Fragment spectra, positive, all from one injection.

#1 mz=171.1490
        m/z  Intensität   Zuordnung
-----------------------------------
    171.149         999 precursor
     89.071         685 C3H9N2O+ (loss of C6H10)
     72.045         449 C3H6NO+ (loss of C6H13N)
     83.086         132 C6H11+ (loss of C3H8N2O)
     55.055          62 C4H7+ (loss of C5H12N2O)
    111.092          29 C6H11N2+ (loss of C3H8O)
    124.087          18
    113.107          16
     97.101          16
    154.133          15
     59.061          14
Result: Ion C9H19N2O+, likely [M+H]+ of C9H18N2O; structure open. RT 6.7 min.
Possible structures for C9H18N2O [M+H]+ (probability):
- 3-Cyclohexyl-1,1-dimethylurea, CN(C)C(=O)NC1CCCCC1 (28%)
- none of these (72%)

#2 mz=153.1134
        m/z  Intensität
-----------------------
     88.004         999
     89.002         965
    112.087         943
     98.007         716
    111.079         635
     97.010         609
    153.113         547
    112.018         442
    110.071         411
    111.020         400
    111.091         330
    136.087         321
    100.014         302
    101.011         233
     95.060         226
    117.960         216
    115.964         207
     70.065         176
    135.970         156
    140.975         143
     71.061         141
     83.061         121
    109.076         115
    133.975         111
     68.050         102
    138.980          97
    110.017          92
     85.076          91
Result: Tentative composition C7H13N4+. Some main peaks are unassigned, so the spectrum may be mixed. RT 6.6 min.

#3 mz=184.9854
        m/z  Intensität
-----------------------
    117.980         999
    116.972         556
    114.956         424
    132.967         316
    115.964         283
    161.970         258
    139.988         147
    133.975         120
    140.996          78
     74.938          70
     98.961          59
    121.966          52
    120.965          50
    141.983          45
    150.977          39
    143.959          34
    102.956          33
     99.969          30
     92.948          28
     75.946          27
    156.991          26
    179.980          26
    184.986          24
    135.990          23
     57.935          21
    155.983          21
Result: Likely inorganic or metal-containing ion. RT 6.7 min.

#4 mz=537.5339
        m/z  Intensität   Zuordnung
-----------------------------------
    282.278         999 C18H36NO+
    281.295         284 C18H37N2+
    299.305         260 C18H39N2O+
    283.282          78
    537.531          47 precursor
Result: Tentatively N-[2-(hexadecanoylamino)ethyl]hexadecanamide, CCCCCCCCCCCCCCCC(=O)NCCNC(=O)CCCCCCCCCCCCCCC or a related isomer (C34H68N2O2, [M+H]+). Likely class: Fatty Acyls. RT 6.7 min.
Possible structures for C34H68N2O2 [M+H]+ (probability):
- N-[2-(hexadecanoylamino)ethyl]hexadecanamide, CCCCCCCCCCCCCCCC(=O)NCCNC(=O)CCCCCCCCCCCCCCC (68%)
- none of these (32%)

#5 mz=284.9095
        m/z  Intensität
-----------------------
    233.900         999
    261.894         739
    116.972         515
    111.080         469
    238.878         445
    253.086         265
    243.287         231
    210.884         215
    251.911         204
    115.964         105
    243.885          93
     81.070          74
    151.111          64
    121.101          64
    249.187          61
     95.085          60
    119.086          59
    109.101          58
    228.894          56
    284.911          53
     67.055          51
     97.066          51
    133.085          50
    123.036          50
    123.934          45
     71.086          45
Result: Likely inorganic or metal-containing ion. RT 6.6 min.

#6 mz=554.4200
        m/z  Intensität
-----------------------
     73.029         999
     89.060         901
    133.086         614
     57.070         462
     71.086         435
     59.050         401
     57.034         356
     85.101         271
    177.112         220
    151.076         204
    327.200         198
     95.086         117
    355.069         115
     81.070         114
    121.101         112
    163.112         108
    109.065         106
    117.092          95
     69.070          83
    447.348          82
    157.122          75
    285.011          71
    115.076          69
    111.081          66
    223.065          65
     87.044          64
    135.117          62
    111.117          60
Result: Small ions: 135.117 C10H15+, 117.092 C6H13O2+, 115.076 C6H11O2+, 111.117 C8H15+, 111.081 C7H11O+, 95.086 C7H11+, 89.060 C4H9O2+, 87.044 C4H7O2+, 85.101 C6H13+, 81.070 C6H9+, 73.029 C3H5O2+, 71.086 C5H11+, 69.070 C5H9+, 59.050 C3H7O+, 57.070 C4H9+, 57.034 C3H5O+. Often a marker: 89.060 (polyethylene glycol unit); isomers are possible. No formula scored well. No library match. RT 6.5 min.

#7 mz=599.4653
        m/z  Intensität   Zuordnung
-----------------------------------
    411.362         999 C29H47O+ (loss of C9H16O4)
     81.070         132     C6H9+
    412.366         104
     73.029          61   C3H5O2+
     89.060          39
     57.070          37
     85.101          33
     95.085          28
     71.086          28
    133.086          28
    107.049          26
    109.101          21
    157.102          21
Result: Ion C38H63O5+, likely [M+H]+ of C38H62O5; structure open. RT 6.7 min.
Possible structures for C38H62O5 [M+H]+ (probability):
- CCC(CCC(C)C1CCC2C3C(=O)C=C4CC(OC(=O)CCCCCCCC(=O)O)CCC4(C)C3CCC12C)C(C)C (in silico) (13%)
- CCCCCCCCCCCCC=CC12C(=O)OC3(C)OC4(C)OC(=O)C(=CC1CCCCCCCCCCCC)C4C32 (6%)
- none of these (81%)

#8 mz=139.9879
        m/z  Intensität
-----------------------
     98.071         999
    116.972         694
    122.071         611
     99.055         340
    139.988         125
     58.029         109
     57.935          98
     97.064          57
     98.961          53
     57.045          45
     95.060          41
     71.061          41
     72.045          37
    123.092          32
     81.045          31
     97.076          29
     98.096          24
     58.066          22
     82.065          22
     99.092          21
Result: No formula scored well. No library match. RT 6.5 min.

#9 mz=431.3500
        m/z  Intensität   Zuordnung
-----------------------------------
    167.070         999  C9H11O3+
    119.086         423    C9H11+
    431.348         235 precursor
     57.070         213     C4H9+
    151.075         193  C9H11O2+
     71.086         186    C5H11+
    165.091         168 C10H13O2+
     81.070         164     C6H9+
    193.086         128 C11H13O3+
    207.102         114 C12H15O3+
    135.081         111   C9H11O+
     95.086         100    C7H11+
     85.101          61    C6H13+
    165.055          57   C9H9O3+
    221.119          52 C13H17O3+
    179.071          52 C10H11O3+
    179.107          48 C11H15O2+
     83.086          47    C6H11+
    189.091          47 C12H13O2+
    177.091          44 C11H13O2+
    203.107          43 C13H15O2+
     69.070          42     C5H9+
     97.101          42    C7H13+
    109.101          40    C8H13+
    413.344          36
    105.070          31
    107.086          30
    171.117          29
Result: Tentative composition C28H47O3+. RT 6.6 min.
Possible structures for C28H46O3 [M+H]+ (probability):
- CC(=CCC1=C(O)C(C)=C(C)C(=O)C1=O)CCCC(C)CCCC(C)CCCC(C)C (15%)
- CC1=C(C)C2=C(CCC(C)(CCCC(C)CCCC(C)CCCC(C)C)O2)C(=O)C1=O (13%)
- none of these (72%)

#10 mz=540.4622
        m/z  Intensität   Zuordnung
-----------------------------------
     99.044         999   C5H7O2+
    211.133         730 C12H19O3+
    193.122         632 C12H17O2+
    175.112         490  C12H15O+
    133.101         412
    101.060         357   C5H9O2+
    113.060         299   C6H9O2+
     85.065         242    C5H9O+
    147.117         178   C11H15+
    129.055         144   C6H9O3+
    151.112         144  C10H15O+
    157.101         116   C12H13+
    105.070         110     C8H9+
     55.055          90     C4H7+
     81.070          86     C6H9+
     83.086          84    C6H11+
     95.085          76    C7H11+
    119.085          73    C9H11+
    165.127          72  C11H17O+
     83.049          68    C5H7O+
    107.086          66    C8H11+
    125.060          62   C7H9O2+
     93.070          55     C7H9+
     59.050          48    C3H7O+
    131.070          44  C6H11O3+
    447.349          30
    121.101          30
    109.101          28
Result: Tentative composition C32H62NO5+. RT 6.6 min.

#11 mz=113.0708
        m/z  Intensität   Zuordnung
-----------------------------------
     83.061         999 C4H7N2+ (loss of CH2O)
     54.034         136 C3H4N+ (loss of C2H5NO)
     71.061         115 C3H7N2+ (loss of C2H2O)
     70.065         107 C4H8N+ (loss of HNCO)
    113.071         102 precursor
     96.081          67
     95.060          61 C5H7N2+ (loss of H2O)
     72.081          32
     89.002          29
     70.053          23
     85.076          23
Result: Ion C5H9N2O+, likely [M+H]+ of C5H8N2O; structure open. RT 6.7 min.

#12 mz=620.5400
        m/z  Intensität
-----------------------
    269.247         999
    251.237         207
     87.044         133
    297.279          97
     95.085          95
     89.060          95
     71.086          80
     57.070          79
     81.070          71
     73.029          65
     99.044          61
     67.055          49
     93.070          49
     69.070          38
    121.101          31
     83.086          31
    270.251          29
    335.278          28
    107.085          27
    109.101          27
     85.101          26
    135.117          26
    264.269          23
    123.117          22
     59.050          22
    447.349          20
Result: Candidate ion formulas, none certain: C42H70NO2+ (94% of fragment height). Under C42H70NO2+: fragment formulas: 297.279 C19H37O2+, 269.247 C17H33O2+, 251.237 C17H31O+, 99.044 C5H7O2+, 95.085 C7H11+, 93.070 C7H9+, 87.044 C4H7O2+, 81.070 C6H9+, 73.029 C3H5O2+, 71.086 C5H11+, 67.055 C5H7+, 57.070 C4H9+. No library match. RT 6.6 min.

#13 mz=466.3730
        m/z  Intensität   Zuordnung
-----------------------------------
     89.060         999
    239.149         767 C10H23O6+
    133.086         648
     73.029         612   C3H5O2+
     57.070         456     C4H9+
     71.086         355    C5H11+
     85.101         260    C6H13+
    421.353         134 C23H49O6+ (loss of CH3NO)
    177.113         133
     87.044          74   C4H7O2+
    353.152          47
     69.070          40     C5H9+
     95.085          39
     83.086          36
    198.016          35
    352.817          35
     96.910          33
     93.070          33
     85.028          32
     77.073          28
Result: Ion C24H52NO7+, likely [M+NH4]+ of C24H48O7; structure open. Likely class: Carboxylic acids and derivatives. A better scan would help confirm this. RT 6.7 min.
Possible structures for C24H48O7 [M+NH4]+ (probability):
- CCCCCCCCCCCCCC(=O)OCCOCCOCCOCCOCCO (6%)
- CCCCCCCCCCCCCOCCOCCOCCOCCOCCOC=O (in silico) (5%)
- CCCCCCCCCCCCOCCOCCOCCOCCOCCOC(C)=O (3%)
- none of these (86%)

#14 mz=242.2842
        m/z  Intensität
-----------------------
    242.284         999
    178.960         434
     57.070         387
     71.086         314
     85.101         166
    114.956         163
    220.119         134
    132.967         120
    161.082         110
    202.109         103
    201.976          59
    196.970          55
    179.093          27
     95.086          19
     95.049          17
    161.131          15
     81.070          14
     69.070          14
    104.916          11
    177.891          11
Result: The ion is C16H36N+. RT 6.5 min.

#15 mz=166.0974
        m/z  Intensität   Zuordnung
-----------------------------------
    124.087         999 C6H10N3+ (loss of C2H2O)
    125.082         617
    122.071         529 C6H8N3+ (loss of C2H4O)
    166.098         347 precursor
     83.061         198 C4H7N2+ (loss of C4H5NO)
    148.087          88 C8H10N3+ (loss of H2O)
    107.060          85 C6H7N2+ (loss of C2H5NO)
    125.972          50
    138.102          47 C7H12N3+ (loss of CO)
    120.081          42
    123.075          36
    102.957          31
    109.076          27
     81.045          27
     97.076          26
    123.066          26
     95.060          26
     68.050          25
     59.061          25
    123.092          25
    150.103          24
    116.972          21
     56.050          21
Result: Ion C8H12N3O+, likely [M+H]+ of C8H11N3O; structure open. RT 6.6 min.
Possible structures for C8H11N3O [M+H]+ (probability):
- N-[(2-methylpyrimidin-4-yl)methyl]acetamide, CC(=O)NCc1ccnc(C)n1 (5%)
- CC(=O)Cc1cnc(C)nc1N (in silico) (5%)
- Cc1ncc(CCC=O)c(N)n1 (in silico) (3%)
- none of these (87%)

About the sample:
Source: Homo sapiens
Instrument: Q Exactive
Clinical group: healthy
Material: anal region
Method: C18 positive ESI, Q Exactive
Extract: ethanol-water (9:1)
Project: Amerindians UrbanizationGradient
